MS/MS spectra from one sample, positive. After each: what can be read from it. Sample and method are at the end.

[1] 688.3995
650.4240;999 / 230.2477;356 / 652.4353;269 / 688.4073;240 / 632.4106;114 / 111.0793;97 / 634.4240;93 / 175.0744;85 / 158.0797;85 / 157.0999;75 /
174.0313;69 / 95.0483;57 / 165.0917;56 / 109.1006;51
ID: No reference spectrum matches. No formula scored well. Fragments with one fitting formula: 157.0999 C12H13+, 109.1006 C8H13+. Retention time: 8.1 min.

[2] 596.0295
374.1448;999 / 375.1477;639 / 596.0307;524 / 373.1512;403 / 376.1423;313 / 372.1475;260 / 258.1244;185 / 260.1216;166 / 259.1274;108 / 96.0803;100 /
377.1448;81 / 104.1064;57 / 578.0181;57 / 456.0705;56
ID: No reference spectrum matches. No formula scored well. Fragments with one fitting formula: 104.1064 C5H14NO+, 96.0803 C6H10N+. Retention time: 7.8 min.

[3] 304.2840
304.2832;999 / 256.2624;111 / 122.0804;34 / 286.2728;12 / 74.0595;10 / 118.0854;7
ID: [M+H]+ of C17H37NO3; a weak lead is N,N-bis(2-hydroxyethyl)tridecan-1-amine oxide, CCCCCCCCCCCCC[N+]([O-])(CCO)CCO or something close to it. Class: Organonitrogen compounds. Estimated probability 0.68. Retention time: 8.2 min.
Ranked candidates for C17H37NO3 [M+H]+: 0.68 N,N-bis(2-hydroxyethyl)tridecan-1-amine oxide, CCCCCCCCCCCCC[N+]([O-])(CCO)CCO | 0.32 something else
Peak formulas, by exact mass: 74.0595 = C3H8NO+ | 118.0854 = C5H12NO2+ | 122.0804 = C4H12NO3+ | 256.2624 = C16H34NO+ loss of CH4O2 | 286.2728 = C17H36NO2+ loss of H2O | 304.2832 = C17H38NO3+ precursor

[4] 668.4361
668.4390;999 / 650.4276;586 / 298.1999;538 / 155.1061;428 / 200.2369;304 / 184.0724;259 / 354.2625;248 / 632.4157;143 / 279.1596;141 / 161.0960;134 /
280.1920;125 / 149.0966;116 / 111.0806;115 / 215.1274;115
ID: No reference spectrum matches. No formula scored well. Neutral losses: 2 H2O to 632.4157. Fragments with one fitting formula: 155.1061 C9H15O2+, 111.0806 C7H11O+. Retention time: 7.8 min.

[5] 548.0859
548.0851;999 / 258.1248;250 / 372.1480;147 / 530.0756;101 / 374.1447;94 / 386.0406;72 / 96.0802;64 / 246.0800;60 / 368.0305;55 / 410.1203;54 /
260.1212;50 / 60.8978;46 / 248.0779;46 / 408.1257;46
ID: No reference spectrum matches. No formula scored well. Neutral losses: H2O to 530.0756. Fragments with one fitting formula: 96.0802 C6H10N+. Retention time: 7.7 min.

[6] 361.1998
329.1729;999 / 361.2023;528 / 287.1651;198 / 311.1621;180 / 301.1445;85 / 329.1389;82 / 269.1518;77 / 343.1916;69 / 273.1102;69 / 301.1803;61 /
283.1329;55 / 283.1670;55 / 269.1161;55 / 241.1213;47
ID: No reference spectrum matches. Tentative formulas, best first: C21H29O5+ (score 0.92, explains 53%). Top candidate: [M+H]+ of C21H28O5. If C21H29O5+: peaks explained: 329.1729 C20H25O4+, 311.1621 C20H23O3+, 283.1670 C19H23O2+, 283.1329 C18H19O3+, 273.1102 C16H17O4+, 269.1518 C18H21O2+, 241.1213 C16H17O2+. Neutral losses: CH4O to 329.1729. Retention time: 7.8 min.

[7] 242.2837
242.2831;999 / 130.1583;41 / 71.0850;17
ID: Composition C16H36N+; not identified further. Class: Organonitrogen compounds. This scan alone may not settle the call. Estimated probability 0.93. Retention time: 8.1 min.
Peak formulas, by exact mass: 71.0850 = C5H11+ | 130.1583 = C8H20N+ | 242.2831 = C16H36N+ precursor

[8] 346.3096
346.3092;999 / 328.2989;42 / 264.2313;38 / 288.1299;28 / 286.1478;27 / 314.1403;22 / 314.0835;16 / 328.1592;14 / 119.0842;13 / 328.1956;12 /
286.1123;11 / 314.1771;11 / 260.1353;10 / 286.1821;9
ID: Ion formula probably C23H40NO+. This scan alone may not settle the call. Retention time: 8.3 min.

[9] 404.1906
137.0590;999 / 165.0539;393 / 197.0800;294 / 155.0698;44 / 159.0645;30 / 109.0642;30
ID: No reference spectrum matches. Tentative formulas, best first: C18H30NO9+ (score 0.82, explains 84%). Top candidate: [M+NH4]+ of C18H26O9. If C18H30NO9+: main product ions: 197.0800 C10H13O4+, 165.0539 C9H9O3+, 155.0698 C8H11O3+, 137.0590 C8H9O2+. Retention time: 7.9 min.

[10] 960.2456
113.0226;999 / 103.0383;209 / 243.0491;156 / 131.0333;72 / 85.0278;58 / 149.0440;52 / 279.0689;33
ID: Ion formula probably C36H50NO29+. Estimated probability 0.64. Retention time: 8.0 min.
Ranked candidates for C36H46O29 [M+NH4]+: 0.30 COC(=O)CC(OC(=O)CC(OC(=O)CC(O)C(=O)OC(CC(=O)OC(CC(=O)OC)C(=O)OC)C(=O)OC(CC(=O)OC)C(=O)OC)C(=O)OC(CC(=O)OC)C(=O)OC)C(=O)OC | 0.70 something else
Peak formulas, by exact mass: 85.0278 = C4H5O2+ | 103.0383 = C4H7O3+ | 113.0226 = C5H5O3+ | 131.0333 = C5H7O4+ | 149.0440 = C5H9O5+ | 243.0491 = C10H11O7+

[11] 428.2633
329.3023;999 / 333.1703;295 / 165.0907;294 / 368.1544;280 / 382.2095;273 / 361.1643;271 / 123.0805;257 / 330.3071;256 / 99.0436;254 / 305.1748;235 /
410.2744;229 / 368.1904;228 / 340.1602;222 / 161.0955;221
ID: Ion formula probably C22H38NO7+. This scan alone may not settle the call. Retention time: 7.7 min.

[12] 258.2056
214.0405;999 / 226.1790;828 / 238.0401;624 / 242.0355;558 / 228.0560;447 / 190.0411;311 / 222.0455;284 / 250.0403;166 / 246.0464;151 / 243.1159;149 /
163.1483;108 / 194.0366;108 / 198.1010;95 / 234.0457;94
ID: Composition C14H28NO3+; not identified further. This scan alone may not settle the call. Retention time: 8.1 min.

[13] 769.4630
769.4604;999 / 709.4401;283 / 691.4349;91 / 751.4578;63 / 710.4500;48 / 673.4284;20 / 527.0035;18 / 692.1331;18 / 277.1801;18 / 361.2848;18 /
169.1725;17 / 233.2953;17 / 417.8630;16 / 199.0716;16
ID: Ion formula probably C46H66NaO8+. This scan alone may not settle the call. Estimated probability 0.78. Retention time: 7.7 min.
Peak formulas, by exact mass: 199.0716 = C11H12NaO2+ | 691.4349 = C46H59O5+ loss of H7NaO3 | 709.4401 = C44H62NaO6+ loss of C2H4O2 | 769.4604 = C46H66NaO8+ precursor

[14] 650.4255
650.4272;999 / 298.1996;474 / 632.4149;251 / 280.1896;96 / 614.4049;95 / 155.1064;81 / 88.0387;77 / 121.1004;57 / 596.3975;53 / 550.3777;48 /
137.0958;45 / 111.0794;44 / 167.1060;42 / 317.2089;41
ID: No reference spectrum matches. No formula scored well. Neutral losses: H2O to 632.4149, 2 H2O to 614.4049. Fragments with one fitting formula: 155.1064 C9H15O2+, 137.0958 C9H13O+, 121.1004 C9H13+, 88.0387 C3H6NO2+. Retention time: 8.1 min.

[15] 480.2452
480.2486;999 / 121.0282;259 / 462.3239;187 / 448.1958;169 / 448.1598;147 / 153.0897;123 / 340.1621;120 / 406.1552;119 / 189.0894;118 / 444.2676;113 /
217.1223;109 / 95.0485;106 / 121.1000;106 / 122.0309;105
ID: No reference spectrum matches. No formula scored well. Neutral losses: HCl to 444.2676. Fragments with one fitting formula: 121.1000 C9H13+, 95.0485 C6H7O+. Retention time: 7.7 min.

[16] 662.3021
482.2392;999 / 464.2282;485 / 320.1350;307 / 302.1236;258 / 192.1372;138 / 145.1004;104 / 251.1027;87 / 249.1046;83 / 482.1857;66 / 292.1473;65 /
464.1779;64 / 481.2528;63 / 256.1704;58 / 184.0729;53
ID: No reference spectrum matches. Tentative formulas, best first: C34H45N3NaO9+ (score 0.19, explains 97%). Neutral losses: C6H12O6 to 482.2392. Fragments with one fitting formula: 145.1004 C11H13+. Retention time: 7.7 min.

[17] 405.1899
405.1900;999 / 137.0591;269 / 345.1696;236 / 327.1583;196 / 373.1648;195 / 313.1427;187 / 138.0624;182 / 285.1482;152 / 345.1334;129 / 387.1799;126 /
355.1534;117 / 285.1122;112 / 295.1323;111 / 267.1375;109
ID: Ion C22H29O7+, likely [M+H]+ of C22H28O7; structure open. Estimated probability 0.88. Retention time: 7.8 min.
Peak formulas, by exact mass: 137.0591 = C8H9O2+ | 267.1375 = C18H19O2+ | 285.1122 = C17H17O4+ | 285.1482 = C18H21O3+ | 295.1323 = C19H19O3+ | 313.1427 = C19H21O4+ loss of C3H8O3 | 327.1583 = C20H23O4+ loss of C2H6O3 | 345.1334 = C19H21O6+ loss of C3H8O | 345.1696 = C20H25O5+ loss of C2H4O2 | 355.1534 = C21H23O5+ loss of CH6O2 | 387.1799 = C22H27O6+ loss of H2O | 405.1900 = C22H29O7+ precursor

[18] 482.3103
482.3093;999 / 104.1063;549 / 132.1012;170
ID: [M+H]+ of C26H43NO7; a weak lead is CCC=CCC=CCC=CCC=CCCC(=O)OCC(O)COC(OCC[N+](C)(C)C)C(=O)[O-] or something close to it. Estimated probability 0.51. Retention time: 8.0 min.
Peak formulas, by exact mass: 104.1063 = C5H14NO+ | 132.1012 = C6H14NO2+ | 482.3093 = C26H44NO7+ precursor

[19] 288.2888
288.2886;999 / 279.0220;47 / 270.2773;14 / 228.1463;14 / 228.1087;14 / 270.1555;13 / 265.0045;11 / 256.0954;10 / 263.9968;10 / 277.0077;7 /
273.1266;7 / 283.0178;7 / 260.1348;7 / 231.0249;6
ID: Ion formula probably C17H38NO2+. Retention time: 8.1 min.

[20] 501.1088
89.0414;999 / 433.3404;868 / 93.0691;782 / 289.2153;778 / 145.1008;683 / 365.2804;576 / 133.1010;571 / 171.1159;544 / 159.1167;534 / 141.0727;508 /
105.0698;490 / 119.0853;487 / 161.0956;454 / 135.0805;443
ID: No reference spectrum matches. No formula scored well. Fragments with one fitting formula: 171.1159 C13H15+, 159.1167 C12H15+, 145.1008 C11H13+, 135.0805 C9H11O+, 133.1010 C10H13+, 119.0853 C9H11+, 105.0698 C8H9+, 93.0691 C7H9+. Retention time: 8.0 min.

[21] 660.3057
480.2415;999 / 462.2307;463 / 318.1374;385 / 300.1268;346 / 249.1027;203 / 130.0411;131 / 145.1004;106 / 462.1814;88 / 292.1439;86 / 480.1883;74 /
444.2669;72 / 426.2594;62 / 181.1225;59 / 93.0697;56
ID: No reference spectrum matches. No formula scored well. Neutral losses: C6H12O6 to 480.2415. Fragments with one fitting formula: 145.1004 C11H13+, 93.0697 C7H9+. Retention time: 7.6 min.

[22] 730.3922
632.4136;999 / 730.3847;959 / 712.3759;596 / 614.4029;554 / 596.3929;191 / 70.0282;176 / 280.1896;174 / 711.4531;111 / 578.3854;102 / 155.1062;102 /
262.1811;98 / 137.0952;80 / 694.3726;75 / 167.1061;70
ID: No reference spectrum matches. No formula scored well. Neutral losses: H3PO4 to 632.4136. Fragments with one fitting formula: 155.1062 C9H15O2+, 70.0282 C3H4NO+. Retention time: 7.9 min.

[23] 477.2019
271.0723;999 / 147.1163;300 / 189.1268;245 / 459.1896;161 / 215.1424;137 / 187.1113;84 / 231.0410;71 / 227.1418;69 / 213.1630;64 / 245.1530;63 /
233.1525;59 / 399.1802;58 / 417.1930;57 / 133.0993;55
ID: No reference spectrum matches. No formula scored well. Neutral losses: H2O to 459.1896. Fragments with one fitting formula: 147.1163 C11H15+. Retention time: 8.0 min.

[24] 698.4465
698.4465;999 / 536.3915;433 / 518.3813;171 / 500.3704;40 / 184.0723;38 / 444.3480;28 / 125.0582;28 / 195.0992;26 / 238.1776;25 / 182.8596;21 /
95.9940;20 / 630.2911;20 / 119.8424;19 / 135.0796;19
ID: Ion formula probably C37H64NO11+. Estimated probability 0.57. Retention time: 8.3 min.
Peak formulas, by exact mass: 125.0582 = C7H9O2+ | 135.0796 = C9H11O+ | 500.3704 = C31H50NO4+ | 518.3813 = C31H52NO5+ | 536.3915 = C31H54NO6+ | 698.4465 = C37H64NO11+ precursor

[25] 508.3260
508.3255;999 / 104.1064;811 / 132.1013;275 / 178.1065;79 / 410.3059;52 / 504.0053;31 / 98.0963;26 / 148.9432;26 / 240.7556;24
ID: [M+H]+ of C28H45NO7; a weak lead is CCC=CCC=CCC=CCC=CCC=CCC(=O)OCC(O)COC(OCC[N+](C)(C)C)C(=O)[O-] or something close to it. Estimated probability 0.70. Retention time: 8.3 min.
Ranked candidates for C28H45NO7 [M+H]+: 0.70 CCC=CCC=CCC=CCC=CCC=CCC(=O)OCC(O)COC(OCC[N+](C)(C)C)C(=O)[O-] | 0.30 something else
Peak formulas, by exact mass: 104.1064 = C5H14NO+ | 132.1013 = C6H14NO2+ | 178.1065 = C7H16NO4+ | 508.3255 = C28H46NO7+ precursor

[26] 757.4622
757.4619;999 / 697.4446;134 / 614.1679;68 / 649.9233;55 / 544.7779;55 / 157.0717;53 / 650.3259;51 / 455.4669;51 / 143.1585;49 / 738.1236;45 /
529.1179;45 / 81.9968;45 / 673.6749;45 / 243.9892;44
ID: Ion formula probably C42H65N2O10+. This scan alone may not settle the call. Retention time: 8.2 min.

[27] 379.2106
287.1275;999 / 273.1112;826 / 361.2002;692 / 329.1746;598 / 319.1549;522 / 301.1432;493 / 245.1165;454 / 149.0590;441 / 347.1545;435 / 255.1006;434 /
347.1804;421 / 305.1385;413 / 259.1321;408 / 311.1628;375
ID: Ion C21H31O6+, likely [M+H]+ of C21H30O6; structure open. Estimated probability 0.77. Retention time: 7.8 min.
Peak formulas, by exact mass: 149.0590 = C9H9O2+ | 245.1165 = C15H17O3+ | 259.1321 = C16H19O3+ | 301.1432 = C18H21O4+ loss of C3H10O2 | 311.1628 = C20H23O3+ loss of CH8O3 | 329.1746 = C20H25O4+ loss of CH6O2 | 361.2002 = C21H29O5+ loss of H2O

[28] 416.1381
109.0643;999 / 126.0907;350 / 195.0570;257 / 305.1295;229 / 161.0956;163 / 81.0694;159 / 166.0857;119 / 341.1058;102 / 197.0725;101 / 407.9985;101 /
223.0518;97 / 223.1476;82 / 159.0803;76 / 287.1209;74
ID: Ion formula probably C20H28Cl2NO4+. Estimated probability 0.62. Retention time: 8.0 min.
Peak formulas, by exact mass: 81.0694 = C6H9+ | 109.0643 = C7H9O+ | 126.0907 = C7H12NO+ | 159.0803 = C11H11O+ | 161.0956 = C11H13O+ | 166.0857 = C9H12NO2+ | 195.0570 = C11H12ClO+ | 197.0725 = C11H14ClO+ | 223.0518 = C12H12ClO2+ | 223.1476 = C17H19+ | 305.1295 = C18H22ClO2+ | 341.1058 = C18H23Cl2O2+ loss of C2H5NO2

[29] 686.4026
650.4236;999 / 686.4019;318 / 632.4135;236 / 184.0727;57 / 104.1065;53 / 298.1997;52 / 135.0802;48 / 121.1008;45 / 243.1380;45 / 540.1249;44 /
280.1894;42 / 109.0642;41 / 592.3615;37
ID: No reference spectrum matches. No formula scored well. Neutral losses: HCl to 650.4236. Fragments with one fitting formula: 104.1065 C5H14NO+. Retention time: 8.2 min.

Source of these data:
Source given for the study: environmental samples
Instrument: LTQ Orbitrap Elite
Study design: Marine dissolved organic matter was collected from a pier over a diel cycle in 2022 and profiled by non-targeted LC-MS/MS in positive mode.
Run details: method: positive mode DDA LC-MS/MS, LTQ Orbitrap Elite; setting: coastal pier, diel sampling; material: seawater dissolved organic matter; extract: PPL solid-phase extraction
Data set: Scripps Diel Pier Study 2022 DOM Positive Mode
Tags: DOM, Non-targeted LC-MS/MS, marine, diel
